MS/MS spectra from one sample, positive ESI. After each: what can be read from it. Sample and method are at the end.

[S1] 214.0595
abundant: 70.0657 [C4H8N+] 156.9746 84.0812 [C5H10N+] 110.0716 [C5H8N3+]
less abundant: 138.9640 182.9902 95.0608 [C5H7N2+] 72.0814 [C4H10N+] 214.0593 [precursor] 116.0710 [C5H10NO2+ (CH3KN2O lost)]
Identity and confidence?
Tentatively Citrulline, NC(=O)NCCCC(N)C(=O)O (C6H13N3O3, [M+K]+). The call may need more than this one scan. Observed at 0.3 min.
Candidates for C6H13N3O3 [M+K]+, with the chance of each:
51% Citrulline, NC(=O)NCCCC(N)C(=O)O
49% something else

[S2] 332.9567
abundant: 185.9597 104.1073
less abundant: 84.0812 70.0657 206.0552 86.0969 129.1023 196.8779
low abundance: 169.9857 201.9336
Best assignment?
By mass alone: 104.1073 C5H14NO+, 86.0969 C5H12N+, 84.0812 C5H10N+, 70.0657 C4H8N+. No formula scored well. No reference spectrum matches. Observed at 0.3 min.

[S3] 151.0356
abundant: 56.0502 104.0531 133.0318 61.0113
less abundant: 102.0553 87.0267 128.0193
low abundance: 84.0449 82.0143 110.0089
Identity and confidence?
By mass alone: 84.0449 C4H6NO+. No formula scored well. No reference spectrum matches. Observed at 0.3 min.

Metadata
Sample origin: Mus musculus
MS platform: Q Exactive Plus
Preparation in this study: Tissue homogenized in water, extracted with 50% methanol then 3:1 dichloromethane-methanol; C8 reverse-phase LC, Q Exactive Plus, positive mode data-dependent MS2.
Sample: health: uninfected; material: large intestine tissue; intestine segment position: B; time: 10 days of treatment; treatment: none (uninfected)
Study: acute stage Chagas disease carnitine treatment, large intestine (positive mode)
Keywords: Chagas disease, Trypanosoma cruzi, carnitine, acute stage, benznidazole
